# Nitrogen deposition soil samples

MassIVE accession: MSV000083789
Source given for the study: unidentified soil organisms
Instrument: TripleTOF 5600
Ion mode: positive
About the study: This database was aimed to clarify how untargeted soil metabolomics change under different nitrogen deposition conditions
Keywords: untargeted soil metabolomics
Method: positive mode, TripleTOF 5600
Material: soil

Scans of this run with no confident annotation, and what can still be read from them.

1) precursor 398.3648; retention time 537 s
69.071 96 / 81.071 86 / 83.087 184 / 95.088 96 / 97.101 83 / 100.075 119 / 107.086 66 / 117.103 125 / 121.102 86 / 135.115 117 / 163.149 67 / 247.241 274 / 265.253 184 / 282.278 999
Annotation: Formula candidates: C24H48NO3+, score 0.55. Top candidate: [M+H]+ of C24H47NO3. Under C24H48NO3+: fragments: 282.278 C18H36NO+, 265.253 C18H33O+, 163.149 C12H19+, 121.102 C9H13+, 107.086 C8H11+, 100.075 C5H10NO+, 97.101 C7H13+, 83.087 C6H11+, 81.071 C6H9+, 69.071 C5H9+.

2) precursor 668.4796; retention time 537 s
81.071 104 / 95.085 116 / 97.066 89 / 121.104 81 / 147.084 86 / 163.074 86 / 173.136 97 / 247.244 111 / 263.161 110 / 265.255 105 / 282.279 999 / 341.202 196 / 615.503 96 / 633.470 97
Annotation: Low-mass fragments fit 81.071 C6H9+.

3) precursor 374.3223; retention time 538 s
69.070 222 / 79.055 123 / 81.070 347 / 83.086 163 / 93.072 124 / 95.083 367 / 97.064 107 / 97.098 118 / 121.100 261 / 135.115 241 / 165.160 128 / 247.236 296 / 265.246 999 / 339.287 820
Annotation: Losses from the precursor: H2O + NH3 to 339.287. Low-mass fragments fit 83.086 C6H11+, 79.055 C6H7+, 69.070 C5H9+.

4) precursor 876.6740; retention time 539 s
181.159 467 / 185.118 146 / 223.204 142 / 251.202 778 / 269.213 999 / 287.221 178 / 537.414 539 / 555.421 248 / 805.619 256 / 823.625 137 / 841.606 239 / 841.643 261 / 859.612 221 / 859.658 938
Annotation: Tentative composition C48H94NO12+. Confidence 0.69.
Peak assignments: 181.159 C12H21O+; 185.118 C10H17O3+; 223.204 C15H27O+; 251.202 C16H27O2+; 287.221 C16H31O4+; 805.619 C48H85O9+ loss of H9NO3; 823.625 C48H87O10+ loss of 2 H2O + NH3; 841.643 C48H89O11+ loss of H2O + NH3; 859.658 C48H91O12+ loss of NH3

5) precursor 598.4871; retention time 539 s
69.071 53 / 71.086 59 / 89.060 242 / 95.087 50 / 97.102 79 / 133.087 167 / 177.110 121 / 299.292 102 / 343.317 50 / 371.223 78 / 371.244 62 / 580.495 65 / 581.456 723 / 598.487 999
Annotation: Composition C31H68NO9+; not identified further. This scan alone may not settle the call.

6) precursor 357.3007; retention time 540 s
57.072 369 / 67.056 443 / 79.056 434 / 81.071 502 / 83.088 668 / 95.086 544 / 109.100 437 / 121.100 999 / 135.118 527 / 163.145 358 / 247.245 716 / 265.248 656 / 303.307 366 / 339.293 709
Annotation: Composition C21H41O4+; not identified further. This scan alone may not settle the call.

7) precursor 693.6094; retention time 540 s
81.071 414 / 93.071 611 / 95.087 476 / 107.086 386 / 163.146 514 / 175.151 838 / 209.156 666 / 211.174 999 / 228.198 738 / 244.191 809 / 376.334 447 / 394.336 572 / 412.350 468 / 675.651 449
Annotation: Low-mass fragments fit 107.086 C8H11+, 95.087 C7H11+, 93.071 C7H9+, 81.071 C6H9+.

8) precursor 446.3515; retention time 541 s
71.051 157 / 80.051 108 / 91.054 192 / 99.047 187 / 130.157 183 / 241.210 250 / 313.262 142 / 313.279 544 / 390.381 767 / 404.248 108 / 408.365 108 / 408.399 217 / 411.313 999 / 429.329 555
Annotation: Losses from the precursor: H2O + NH3 to 411.313.

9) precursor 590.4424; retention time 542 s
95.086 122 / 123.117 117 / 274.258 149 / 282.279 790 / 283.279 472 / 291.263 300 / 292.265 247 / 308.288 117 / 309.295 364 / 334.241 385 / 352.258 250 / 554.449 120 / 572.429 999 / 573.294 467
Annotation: Losses from the precursor: H2O to 572.429. Low-mass fragments fit 123.117 C9H15+, 95.086 C7H11+.

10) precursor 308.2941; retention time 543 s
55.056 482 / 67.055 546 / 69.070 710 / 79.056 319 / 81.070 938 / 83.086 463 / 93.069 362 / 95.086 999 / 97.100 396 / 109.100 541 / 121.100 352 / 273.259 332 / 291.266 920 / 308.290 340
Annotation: Ion C20H38NO+, likely [M+H]+ of C20H37NO; structure open. Confidence 0.86.
Peak assignments: 55.056 C4H7+; 67.055 C5H7+; 69.070 C5H9+; 79.056 C6H7+; 81.070 C6H9+; 83.086 C6H11+; 93.069 C7H9+; 95.086 C7H11+; 121.100 C9H13+; 273.259 C20H33+ loss of H2O + NH3; 291.266 C20H35O+ loss of NH3

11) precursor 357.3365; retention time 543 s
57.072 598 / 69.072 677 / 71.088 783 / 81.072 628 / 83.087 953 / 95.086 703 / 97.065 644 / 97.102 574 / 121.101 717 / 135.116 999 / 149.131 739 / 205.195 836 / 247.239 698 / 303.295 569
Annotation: Composition C22H45O3+; not identified further. This scan alone may not settle the call.

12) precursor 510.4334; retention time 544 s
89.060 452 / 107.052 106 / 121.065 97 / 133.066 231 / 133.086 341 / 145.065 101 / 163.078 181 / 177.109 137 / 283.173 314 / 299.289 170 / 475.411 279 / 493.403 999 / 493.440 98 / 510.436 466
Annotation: Low-mass fragments fit 89.060 C4H9O2+. Often a marker: 89.060 (polyethylene glycol unit); isomers are possible.

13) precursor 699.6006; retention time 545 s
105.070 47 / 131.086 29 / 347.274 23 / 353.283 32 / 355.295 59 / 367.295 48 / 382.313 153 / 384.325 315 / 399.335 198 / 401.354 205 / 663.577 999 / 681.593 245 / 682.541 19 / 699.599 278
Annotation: Losses from the precursor: H2O to 681.593, 2 H2O to 663.577. Formula candidates: C44H79N2O4+, score 0.14.

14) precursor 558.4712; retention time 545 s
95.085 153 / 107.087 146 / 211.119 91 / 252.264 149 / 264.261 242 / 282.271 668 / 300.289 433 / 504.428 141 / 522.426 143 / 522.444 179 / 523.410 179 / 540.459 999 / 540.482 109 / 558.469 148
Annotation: Tentatively the lipid Cer 32:1;O5 (C32H63NO6, [M+H]+). This scan alone may not settle the call. Confidence 0.68.
Peak assignments: 95.085 C7H11+; 107.087 C8H11+; 211.119 C8H19O6+; 300.289 C18H38NO2+; 504.428 C28H58NO6+ loss of C4H6; 540.459 C32H62NO5+ loss of H2O; 558.469 C32H64NO6+ (precursor)

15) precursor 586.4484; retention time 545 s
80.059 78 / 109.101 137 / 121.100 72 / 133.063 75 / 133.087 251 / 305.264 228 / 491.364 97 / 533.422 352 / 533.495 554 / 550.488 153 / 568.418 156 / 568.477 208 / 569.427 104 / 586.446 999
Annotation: Low-mass fragments fit 109.101 C8H13+.
